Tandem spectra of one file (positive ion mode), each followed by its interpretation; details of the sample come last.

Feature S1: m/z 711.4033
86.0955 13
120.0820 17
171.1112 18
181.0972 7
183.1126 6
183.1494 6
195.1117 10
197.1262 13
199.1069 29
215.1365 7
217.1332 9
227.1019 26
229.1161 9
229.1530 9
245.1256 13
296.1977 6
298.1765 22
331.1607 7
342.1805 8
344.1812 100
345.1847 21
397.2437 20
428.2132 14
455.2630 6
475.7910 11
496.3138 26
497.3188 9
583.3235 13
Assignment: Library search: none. No confident formula. Fragments with one fitting formula: 86.0955 C5H12N+. Observed at 2.9 min.

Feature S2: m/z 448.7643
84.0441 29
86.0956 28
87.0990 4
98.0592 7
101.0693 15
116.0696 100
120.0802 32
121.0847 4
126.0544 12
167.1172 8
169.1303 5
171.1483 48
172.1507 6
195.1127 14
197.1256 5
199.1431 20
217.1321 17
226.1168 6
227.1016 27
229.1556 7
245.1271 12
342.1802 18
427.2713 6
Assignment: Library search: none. No confident formula. Fragments with one fitting formula: 116.0696 C5H10NO2+, 86.0956 C5H12N+, 84.0441 C4H6NO+. Commonly read as 86.0956 (leucine or isoleucine immonium), 84.0441 (glutamate or glutamine fragment), though other structures fit. Observed at 2.8 min.

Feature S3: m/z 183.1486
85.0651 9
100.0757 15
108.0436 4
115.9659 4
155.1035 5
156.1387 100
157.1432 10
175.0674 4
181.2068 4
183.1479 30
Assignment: C10H19N2O+; most likely C10H18N2O as [M+H]+. No structure assigned. This scan alone may not settle the call. Confidence 0.92. Observed at 2.8 min.
Fragment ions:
85.0651: C5H9O+ loss of C5H10N2
100.0757: C5H10NO+ loss of C5H9N
156.1387: C9H18NO+ loss of HCN
183.1479: C10H19N2O+ precursor

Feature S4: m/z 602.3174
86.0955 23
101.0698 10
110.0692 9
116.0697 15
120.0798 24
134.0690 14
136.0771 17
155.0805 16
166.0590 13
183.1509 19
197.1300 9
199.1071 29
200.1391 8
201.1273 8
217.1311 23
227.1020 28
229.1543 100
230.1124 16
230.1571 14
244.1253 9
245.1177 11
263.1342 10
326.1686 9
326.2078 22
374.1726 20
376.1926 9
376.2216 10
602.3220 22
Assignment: C30H44N5O8+; most likely C30H43N5O8 as [M+H]+. No structure assigned. This scan alone may not settle the call. Confidence 0.90. Observed at 2.8 min.
Fragment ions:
86.0955: C5H12N+
101.0698: C4H9N2O+
116.0697: C5H10NO2+
155.0805: C7H11N2O2+
199.1071: C9H15N2O3+
200.1391: C9H18N3O2+
201.1273: C14H17O+
227.1020: C10H15N2O4+
229.1543: C11H21N2O3+
230.1124: C9H16N3O4+
244.1253: C5H18N5O6+
245.1177: C15H17O3+
263.1342: C9H19N4O5+
374.1726: C19H24N3O5+
376.2216: C20H30N3O4+
602.3220: C30H44N5O8+ precursor
Candidates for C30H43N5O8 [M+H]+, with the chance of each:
CCC(C)C(NC(=O)C1CCCN1C(=O)C(Cc1ccccc1)NC(=O)C1CCCN1C(=O)C(N)CCC(=O)O)C(=O)O (in silico) (0.07)
CC(C)CC(NC(=O)C1CCCN1C(=O)C(Cc1ccccc1)NC(=O)C1CCCN1C(=O)C(N)CCC(=O)O)C(=O)O (in silico) (0.03)
something else (0.90)

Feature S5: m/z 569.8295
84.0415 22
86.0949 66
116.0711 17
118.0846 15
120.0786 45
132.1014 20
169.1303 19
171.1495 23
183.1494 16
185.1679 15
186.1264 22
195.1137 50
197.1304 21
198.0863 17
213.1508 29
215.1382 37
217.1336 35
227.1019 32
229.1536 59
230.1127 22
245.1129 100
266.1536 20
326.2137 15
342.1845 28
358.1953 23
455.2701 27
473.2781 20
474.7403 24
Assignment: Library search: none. No confident formula. Fragments with one fitting formula: 171.1495 C9H19N2O+, 116.0711 C5H10NO2+. Observed at 2.9 min.

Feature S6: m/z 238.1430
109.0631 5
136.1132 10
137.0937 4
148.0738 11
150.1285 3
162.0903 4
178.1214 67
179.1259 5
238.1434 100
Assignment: C13H20NO3+; most likely C13H19NO3 as [M+H]+. No structure assigned. This scan alone may not settle the call. Confidence 0.83. Observed at 3.4 min.
Fragment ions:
150.1285: C10H16N+ loss of C3H4O3
162.0903: C10H12NO+ loss of C3H8O2
178.1214: C11H16NO+ loss of C2H4O2
238.1434: C13H20NO3+ precursor

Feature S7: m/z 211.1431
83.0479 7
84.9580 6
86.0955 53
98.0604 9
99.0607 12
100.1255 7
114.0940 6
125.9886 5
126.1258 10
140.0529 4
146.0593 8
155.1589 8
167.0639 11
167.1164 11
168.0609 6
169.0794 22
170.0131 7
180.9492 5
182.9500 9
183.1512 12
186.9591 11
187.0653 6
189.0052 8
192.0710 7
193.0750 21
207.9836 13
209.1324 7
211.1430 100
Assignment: Tentative composition C11H19N2O2+. Observed at 3.3 min.

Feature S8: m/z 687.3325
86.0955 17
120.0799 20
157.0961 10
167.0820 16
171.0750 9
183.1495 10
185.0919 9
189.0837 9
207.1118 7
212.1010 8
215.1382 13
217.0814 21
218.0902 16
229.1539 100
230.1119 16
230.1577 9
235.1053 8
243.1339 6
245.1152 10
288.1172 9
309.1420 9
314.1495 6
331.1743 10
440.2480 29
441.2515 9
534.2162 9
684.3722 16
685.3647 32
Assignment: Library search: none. No confident formula. Fragments with one fitting formula: 86.0955 C5H12N+. Commonly read as 86.0955 (leucine or isoleucine immonium), though other structures fit. Observed at 2.7 min.

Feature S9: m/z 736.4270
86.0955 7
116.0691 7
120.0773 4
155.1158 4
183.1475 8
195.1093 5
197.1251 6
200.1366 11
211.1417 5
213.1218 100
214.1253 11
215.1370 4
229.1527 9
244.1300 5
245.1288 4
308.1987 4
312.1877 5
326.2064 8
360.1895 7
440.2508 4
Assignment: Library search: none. No confident formula. Fragments with one fitting formula: 116.0691 C5H10NO2+, 86.0955 C5H12N+. Observed at 2.8 min.

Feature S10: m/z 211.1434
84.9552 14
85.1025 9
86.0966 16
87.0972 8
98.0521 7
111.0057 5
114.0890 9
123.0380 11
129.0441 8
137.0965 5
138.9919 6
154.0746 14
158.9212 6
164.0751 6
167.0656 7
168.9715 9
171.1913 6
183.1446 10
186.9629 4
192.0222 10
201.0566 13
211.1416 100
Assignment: Tentatively Cyclo(proline-leucine), CC(C)CC1NC(=O)C2CCCN2C1=O or a related isomer (C11H18N2O2, [M+H]+). Observed at 4.4 min.

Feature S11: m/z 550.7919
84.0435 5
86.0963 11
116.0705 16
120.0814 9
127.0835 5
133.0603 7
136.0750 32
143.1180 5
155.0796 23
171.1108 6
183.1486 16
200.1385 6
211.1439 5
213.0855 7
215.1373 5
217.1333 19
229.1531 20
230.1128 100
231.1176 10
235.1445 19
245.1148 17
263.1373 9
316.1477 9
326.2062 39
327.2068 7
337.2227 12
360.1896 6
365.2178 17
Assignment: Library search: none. No confident formula. Fragments with one fitting formula: 116.0705 C5H10NO2+, 86.0963 C5H12N+. Observed at 2.7 min.

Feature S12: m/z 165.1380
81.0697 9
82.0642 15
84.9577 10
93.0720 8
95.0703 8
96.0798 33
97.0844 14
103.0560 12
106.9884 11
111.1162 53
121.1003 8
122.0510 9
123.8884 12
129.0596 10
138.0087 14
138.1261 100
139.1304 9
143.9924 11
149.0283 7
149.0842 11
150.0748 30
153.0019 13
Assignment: Tentative composition C10H17N2+. Some main peaks are unassigned, so the spectrum may be mixed. Observed at 3.3 min.

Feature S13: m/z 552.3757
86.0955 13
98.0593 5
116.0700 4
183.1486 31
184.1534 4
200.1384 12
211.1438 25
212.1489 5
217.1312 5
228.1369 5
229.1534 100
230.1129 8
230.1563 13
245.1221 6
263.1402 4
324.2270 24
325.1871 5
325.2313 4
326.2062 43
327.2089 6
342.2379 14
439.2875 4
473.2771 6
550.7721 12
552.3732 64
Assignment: C28H50N5O6+; most likely C28H49N5O6 as [M+H]+. No structure assigned. Confidence 0.90. Observed at 2.8 min.
Fragment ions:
86.0955: C5H12N+
98.0593: C5H8NO+
116.0700: C5H10NO2+
183.1486: C10H19N2O+
200.1384: C9H18N3O2+
211.1438: C11H19N2O2+
228.1369: C15H18NO+
229.1534: C11H21N2O3+
230.1129: C9H16N3O4+
245.1221: C9H17N4O4+
324.2270: C17H30N3O3+
325.1871: C15H25N4O4+
326.2062: C16H28N3O4+
342.2379: C17H32N3O4+
439.2875: C22H39N4O5+ loss of C6H11NO
552.3732: C28H50N5O6+ precursor
Candidates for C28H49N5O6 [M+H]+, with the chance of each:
CCC(C)C(N)C(=O)N1CCCC1C(=O)NC(C(=O)N1CCCC1C(=O)NC(C(=O)O)C(C)CC)C(C)CC (in silico) (0.16)
CC(C)CC(N)C(=O)N1CCCC1C(=O)NC(CC(C)C)C(=O)N1CCCC1C(=O)NC(CC(C)C)C(=O)O (0.07)
something else (0.77)

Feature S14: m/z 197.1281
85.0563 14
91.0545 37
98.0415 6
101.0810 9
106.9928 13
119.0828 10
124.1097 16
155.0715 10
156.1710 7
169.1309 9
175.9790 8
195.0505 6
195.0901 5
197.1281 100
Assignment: Tentative composition C10H17N2O2+. Observed at 3.0 min.

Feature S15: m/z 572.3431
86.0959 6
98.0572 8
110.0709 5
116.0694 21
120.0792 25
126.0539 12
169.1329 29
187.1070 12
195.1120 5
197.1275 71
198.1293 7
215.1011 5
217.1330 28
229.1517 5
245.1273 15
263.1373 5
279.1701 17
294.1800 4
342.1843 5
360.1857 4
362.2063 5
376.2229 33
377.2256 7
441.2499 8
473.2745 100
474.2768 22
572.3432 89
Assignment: Tentatively CC(C)CC(NC(=O)C(Cc1ccccc1)NC(=O)C1CCCN1C(=O)C1CCCN1C(=O)C(N)C(C)C)C(=O)O or a related isomer (C30H45N5O6, [M+H]+). Likely class: Polypeptides. Confidence 0.54. Observed at 2.7 min.
Fragment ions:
86.0959: C5H12N+
110.0709: C5H8N3+
116.0694: C5H10NO2+
126.0539: C6H8NO2+
169.1329: C9H17N2O+
187.1070: C8H15N2O3+
195.1120: C10H15N2O2+
197.1275: C10H17N2O2+
215.1011: C9H15N2O4+
217.1330: C13H17N2O+
245.1273: C14H17N2O2+
263.1373: C14H19N2O3+
279.1701: C15H23N2O3+
294.1800: C15H24N3O3+
360.1857: C14H26N5O6+
362.2063: C19H28N3O4+
376.2229: C20H30N3O4+ loss of C10H16N2O2
473.2745: C25H37N4O5+ loss of C5H9NO
572.3432: C30H46N5O6+ precursor
Candidates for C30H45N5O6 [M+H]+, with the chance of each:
CC(C)CC(NC(=O)C(Cc1ccccc1)NC(=O)C1CCCN1C(=O)C1CCCN1C(=O)C(N)C(C)C)C(=O)O (0.54)
CCC(C)C(NC(=O)C(Cc1ccccc1)NC(=O)C1CCCN1C(=O)C1CCCN1C(=O)C(N)C(C)C)C(=O)O (in silico) (0.05)
something else (0.41)

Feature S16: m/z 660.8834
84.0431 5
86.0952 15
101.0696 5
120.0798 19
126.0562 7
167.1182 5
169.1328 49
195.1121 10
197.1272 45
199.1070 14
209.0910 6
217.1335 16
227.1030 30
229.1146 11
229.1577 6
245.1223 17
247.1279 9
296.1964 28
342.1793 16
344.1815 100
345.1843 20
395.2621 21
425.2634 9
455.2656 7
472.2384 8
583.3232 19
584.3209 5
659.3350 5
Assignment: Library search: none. No confident formula. Fragments with one fitting formula: 167.1182 C9H15N2O+, 101.0696 C4H9N2O+, 86.0952 C5H12N+. Observed at 2.9 min.

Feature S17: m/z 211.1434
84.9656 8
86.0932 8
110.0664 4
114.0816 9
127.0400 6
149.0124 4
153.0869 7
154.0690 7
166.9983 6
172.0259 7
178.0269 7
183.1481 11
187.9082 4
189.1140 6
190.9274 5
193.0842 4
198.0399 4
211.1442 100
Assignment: C11H19N2O2+; most likely C11H18N2O2 as [M+H]+. No structure assigned. Observed at 4.8 min.

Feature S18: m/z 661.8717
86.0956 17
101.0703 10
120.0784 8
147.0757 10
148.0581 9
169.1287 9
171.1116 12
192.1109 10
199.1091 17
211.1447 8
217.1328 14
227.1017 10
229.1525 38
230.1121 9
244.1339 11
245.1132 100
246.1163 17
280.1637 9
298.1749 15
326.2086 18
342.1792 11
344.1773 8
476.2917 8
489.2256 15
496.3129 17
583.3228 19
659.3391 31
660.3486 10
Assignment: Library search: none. No confident formula. Fragments with one fitting formula: 101.0703 C4H9N2O+, 86.0956 C5H12N+. Commonly read as 86.0956 (leucine or isoleucine immonium), though other structures fit. Observed at 2.8 min.

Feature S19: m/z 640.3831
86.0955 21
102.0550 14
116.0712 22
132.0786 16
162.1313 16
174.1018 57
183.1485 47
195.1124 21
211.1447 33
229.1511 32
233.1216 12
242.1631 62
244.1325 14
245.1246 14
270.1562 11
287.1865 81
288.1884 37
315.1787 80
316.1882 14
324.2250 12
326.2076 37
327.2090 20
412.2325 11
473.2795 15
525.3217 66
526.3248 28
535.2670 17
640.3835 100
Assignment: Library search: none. No confident formula. Fragments with one fitting formula: 116.0712 C5H10NO2+, 102.0550 C4H8NO2+, 86.0955 C5H12N+. Commonly read as 86.0955 (leucine or isoleucine immonium), though other structures fit. Observed at 3.0 min.

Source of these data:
Study organism: Homo sapiens
Mass spectrometer: maXis
Study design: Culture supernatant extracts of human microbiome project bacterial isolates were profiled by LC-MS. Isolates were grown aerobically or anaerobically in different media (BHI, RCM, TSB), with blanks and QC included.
This injection: method: C18 reverse phase, positive ESI, maXis Impact HD; extract: SPE, 100% methanol elution; setting: aerobic; material: culture supernatant; strain: Streptococcus sp. BS29a; medium: tryptic soy broth
Data set: HMP cultures full set
Tags: bacteria, cultures, gut
